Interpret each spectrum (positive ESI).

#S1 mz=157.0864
55.0553;26% [C4H7+]
57.0709;11% [C4H9+]
59.0502;13% [C3H7O+ (loss of C5H6O2)]
69.0708;73% [C5H9+ (loss of C3H4O3)]
79.0551;7% [C6H7+ (loss of C2H6O3)]
81.0707;14% [C6H9+ (loss of C2H4O3)]
83.0500;12% [C5H7O+ (loss of C3H6O2)]
83.0863;13% [C6H11+ (loss of C2H2O3)]
93.0707;19% [C7H9+ (loss of CH2O2 + H2O)]
95.0863;16% [C7H11+ (loss of CH2O3)]
97.0657;32% [C6H9O+ (loss of C2H4O2)]
97.1019;100%
111.0811;17% [C7H11O+ (loss of CH2O2)]
111.1175;41%
115.9648;13%
121.1017;20%
139.0759;10% [C8H11O2+ (loss of H2O)]
139.1122;34%
Annotation?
Likely formula C8H12O3 ([M+H]+, ion C8H13O3+). (p = 0.74). It comes off at 1085 s.

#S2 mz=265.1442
81.0705;30% [C6H9+]
93.0707;26% [C7H9+]
95.0862;33% [C7H11+]
105.0710;18% [C8H9+]
107.0865;25% [C8H11+]
109.1021;21% [C8H13+]
119.0862;15% [C9H11+]
121.0657;17% [C8H9O+]
121.1021;24% [C9H13+]
122.0723;16%
131.0862;18% [C10H11+]
135.0807;27% [C9H11O+]
175.0769;22% [C11H11O2+ (loss of C4H10O2)]
224.0657;41%
225.0428;48%
226.0440;100%
227.0423;19%
247.1704;21%
What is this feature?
The ion is C15H21O4+. (p = 0.97). It comes off at 1085 s.
Candidates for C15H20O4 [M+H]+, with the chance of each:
- CC1=CCCC(C)C(=O)C=C2C(C)C(=O)OC2(O)C1, p=14%
- something else, p=86%

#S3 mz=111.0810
55.0190;9% [C3H3O+ (loss of C4H8)]
55.0553;43% [C4H7+ (loss of C3H4O)]
57.9358;2%
65.0394;2%
67.0555;9% [C5H7+ (loss of C2H4O)]
69.0348;2%
69.0708;100% [C5H9+ (loss of C2H2O)]
79.0000;4%
79.0186;8%
83.0501;19% [C5H7O+ (loss of C2H4)]
83.0865;7% [C6H11+ (loss of CO)]
88.0050;92%
89.0026;15%
91.0553;13%
93.0706;25% [C7H9+ (loss of H2O)]
97.0101;36%
98.0083;12%
111.0810;83% [C7H11O+ precursor]
Best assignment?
Likely formula C7H10O ([M+H]+, ion C7H11O+). (p = 0.76). It comes off at 1087 s.

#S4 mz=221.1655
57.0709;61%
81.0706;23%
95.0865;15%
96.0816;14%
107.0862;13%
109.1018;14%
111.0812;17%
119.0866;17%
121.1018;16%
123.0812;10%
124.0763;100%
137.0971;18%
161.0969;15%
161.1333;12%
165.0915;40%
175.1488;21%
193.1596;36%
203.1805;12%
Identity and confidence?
Small ions: 161.1333 C12H17+, 137.0971 C9H13O+, 123.0812 C8H11O+, 121.1018 C9H13+, 119.0866 C9H11+, 111.0812 C7H11O+, 109.1018 C8H13+, 107.0862 C8H11+, 96.0816 C6H10N+, 95.0865 C7H11+, 81.0706 C6H9+, 57.0709 C4H9+. It comes off at 1087 s.

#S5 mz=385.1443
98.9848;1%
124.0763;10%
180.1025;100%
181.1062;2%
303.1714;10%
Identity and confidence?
Ranked ion formulas (unconfirmed): C17H25N2O6S+ (94% of fragment height). It comes off at 1088 s.

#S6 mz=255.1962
57.0709;38% [C4H9+]
69.0708;50% [C5H9+]
71.0865;36% [C5H11+]
81.0707;70% [C6H9+]
83.0864;50% [C6H11+]
95.0863;86% [C7H11+]
97.0656;33% [C6H9O+]
97.1019;43% [C7H13+]
99.0811;41% [C6H11O+]
109.1017;57% [C8H13+]
121.1017;100% [C9H13+]
123.0810;35% [C8H11O+]
123.1176;36% [C9H15+]
135.1172;37% [C10H15+]
137.0966;32% [C9H13O+]
137.1329;36% [C10H17+]
177.1646;63% [C13H21+ (loss of C2H6O3)]
237.1853;41% [C15H25O2+ (loss of H2O)]
Identity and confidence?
[M+H-H2O]+ of C15H28O4; a weak lead is 14-methoxy-14-oxotetradecanoic acid, COC(=O)CCCCCCCCCCCCC(=O)O or something close to it. (p = 0.51). It comes off at 1090 s.
Candidates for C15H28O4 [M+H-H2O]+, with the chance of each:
- 14-methoxy-14-oxotetradecanoic acid, COC(=O)CCCCCCCCCCCCC(=O)O, p=37%
- something else, p=63%

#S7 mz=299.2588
57.0708;47% [C4H9+]
69.0710;53% [C5H9+]
71.0864;54% [C5H11+]
81.0707;78% [C6H9+]
83.0864;74% [C6H11+]
89.0605;63%
93.0708;31% [C7H9+]
95.0862;100% [C7H11+]
97.1020;78% [C7H13+]
109.1017;75% [C8H13+]
111.1174;27% [C8H15+]
121.1017;41% [C9H13+]
123.0810;27% [C8H11O+]
123.1173;46% [C9H15+]
133.0865;40%
135.1174;35% [C10H15+]
245.2269;26% [C18H29+ (loss of 3 H2O)]
283.0506;33%
What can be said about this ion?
Likely formula C18H34O3 ([M+H]+, ion C18H35O3+). Class: Fatty Acyls. (p = 0.81). It comes off at 1093 s.
Candidates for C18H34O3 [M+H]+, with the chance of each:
- 9-Oxooctadecanoic acid, CCCCCCCCCC(=O)CCCCCCCC(=O)O, p=30%
- 10-Oxooctadecanoic acid, CCCCCCCCC(=O)CCCCCCCCC(=O)O, p=5%
- FA 18:1+1O, CCCCCCCCC1OC1CCCCCCCC(=O)O, p=4%
- something else, p=61%

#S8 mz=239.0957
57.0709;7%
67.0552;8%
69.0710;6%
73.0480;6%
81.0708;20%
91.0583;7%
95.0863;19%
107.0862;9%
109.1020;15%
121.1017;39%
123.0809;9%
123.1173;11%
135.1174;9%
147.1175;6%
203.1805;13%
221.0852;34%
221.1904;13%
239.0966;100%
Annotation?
Probably not a sample metabolite as such: magnesium adduct ion, MgC11H19O2S+. A better scan would help confirm this. (p = 0.94). It comes off at 1094 s.

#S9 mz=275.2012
81.0708;39% [C6H9+]
91.0552;25% [C7H7+]
93.0708;23% [C7H9+]
95.0865;48% [C7H11+]
105.0705;29% [C8H9+]
107.0865;23% [C8H11+]
109.1021;31% [C8H13+]
119.0862;37% [C9H11+]
121.1018;28% [C9H13+]
123.1174;25% [C9H15+]
133.1018;62% [C10H13+]
135.1175;28% [C10H15+]
145.1018;35% [C11H13+]
147.1174;31% [C11H15+]
159.1171;29% [C12H15+]
201.1644;35% [C15H21+ (loss of C3H6O2)]
257.2274;63%
275.2016;100% [C18H27O2+ precursor]
Annotation?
The ion is C18H27O2+. (p = 1.00). It comes off at 1096 s.

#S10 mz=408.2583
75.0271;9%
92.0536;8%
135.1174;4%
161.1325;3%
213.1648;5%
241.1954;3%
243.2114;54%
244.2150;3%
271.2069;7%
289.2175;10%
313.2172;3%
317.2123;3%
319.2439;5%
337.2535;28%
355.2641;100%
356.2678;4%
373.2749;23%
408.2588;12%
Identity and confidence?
Ion formula probably C23H38NO3S+. Some main peaks are unassigned, so the spectrum may be mixed. It comes off at 1096 s.

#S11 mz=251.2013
57.0708;14% [C4H9+]
59.0502;23% [C3H7O+]
67.0552;56% [C5H7+]
81.0708;79% [C6H9+]
93.0707;24% [C7H9+]
95.0499;30% [C6H7O+]
95.0863;52% [C7H11+]
98.9849;100%
107.0861;17% [C8H11+]
109.1022;28% [C8H13+]
121.1017;27% [C9H13+]
123.1175;23% [C9H15+]
135.1177;30% [C10H15+]
137.1329;14% [C10H17+]
153.0710;24%
191.1073;31%
233.0368;21%
251.2013;14% [C16H27O2+ precursor]
What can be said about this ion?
The ion is C16H27O2+. (p = 1.00). It comes off at 1097 s.

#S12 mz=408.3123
75.0273;2%
95.0863;3%
107.0862;2%
135.1173;3%
159.1174;3%
161.1331;2%
199.1489;2%
213.1646;6% [C16H21+]
227.1791;3%
241.1956;2%
243.2115;11% [C18H27+]
261.1865;2%
285.2229;2%
319.2437;9% [C24H31+ (loss of H11NO4)]
337.2538;46% [C24H33O+ (loss of H9NO3)]
355.2643;100% [C24H35O2+ (loss of 2 H2O + NH3)]
356.2676;5%
373.2750;18% [C24H37O3+ (loss of H2O + NH3)]
Which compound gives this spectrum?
[M+NH4]+ of C24H38O4; a weak lead is 7alpha-hydroxy-3-oxo-5beta-cholan-24-oate, CC(CCC(=O)O)C1CCC2C3C(O)CC4CC(=O)CCC4(C)C3CCC12C or something close to it. (p = 0.67). It comes off at 1098 s.
Candidates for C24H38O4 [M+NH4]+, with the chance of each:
- Apocholic acid, CC(CCC(=O)O)C1CCC2=C3CCC4CC(O)CCC4(C)C3CC(O)C21C, p=30%
- 7alpha-hydroxy-3-oxo-5beta-cholan-24-oate, CC(CCC(=O)O)C1CCC2C3C(O)CC4CC(=O)CCC4(C)C3CCC12C, p=12%
- something else, p=58%

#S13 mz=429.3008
69.0707;9% [C5H9+]
73.0656;32% [C4H9O+]
95.0865;19% [C7H11+]
98.9849;100%
107.0861;6% [C8H11+]
109.1012;7% [C8H13+]
119.0859;10% [C9H11+]
121.1015;6% [C9H13+]
133.1015;10% [C10H13+]
145.1013;6% [C11H13+]
155.0472;13%
159.1172;14% [C12H15+]
171.1174;11% [C13H15+]
185.1321;6%
213.1643;11% [C16H21+]
253.1957;13% [C19H25+]
383.2956;13% [C26H39O2+ (loss of CH2O2)]
411.2910;27% [C27H39O3+ (loss of H2O)]
Annotation?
The ion is C27H41O4+. (p = 0.92). It comes off at 1099 s.

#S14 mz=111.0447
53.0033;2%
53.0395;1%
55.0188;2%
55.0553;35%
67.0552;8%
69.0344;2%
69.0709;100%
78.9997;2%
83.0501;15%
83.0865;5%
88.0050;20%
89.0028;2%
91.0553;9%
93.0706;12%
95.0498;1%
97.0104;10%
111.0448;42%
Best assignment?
Likely formula C6H6O2 ([M+H]+, ion C6H7O2+). It comes off at 1100 s.

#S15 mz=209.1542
57.0709;3% [C4H9+]
69.0707;7% [C5H9+]
93.0708;7% [C7H9+]
95.0864;8% [C7H11+]
107.0861;4% [C8H11+]
109.1016;8% [C8H13+]
121.1018;8% [C9H13+ (loss of C4H8O2)]
131.0862;4% [C10H11+ (loss of C3H10O2)]
135.0454;3%
135.0811;4% [C9H11O+ (loss of C4H10O)]
135.1172;7% [C10H15+ (loss of C3H6O2)]
139.0393;16%
149.0964;11% [C10H13O+ (loss of C3H8O)]
163.1117;4% [C11H15O+ (loss of C2H6O)]
191.1074;11%
191.1430;3%
191.1797;4%
209.1543;100% [C13H21O2+ precursor]
Best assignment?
The ion is C13H21O2+. (p = 1.00). It comes off at 1101 s.

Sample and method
Organism: Mus musculus
Mass spectrometer: Q-Exactive
Study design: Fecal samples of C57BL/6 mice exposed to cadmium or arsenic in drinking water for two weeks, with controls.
Strain: C57BL/6
Medium: drinking water
Method: nanoLC Q-Exactive positive DDA
Time: 2 weeks exposure
Material: feces
Project: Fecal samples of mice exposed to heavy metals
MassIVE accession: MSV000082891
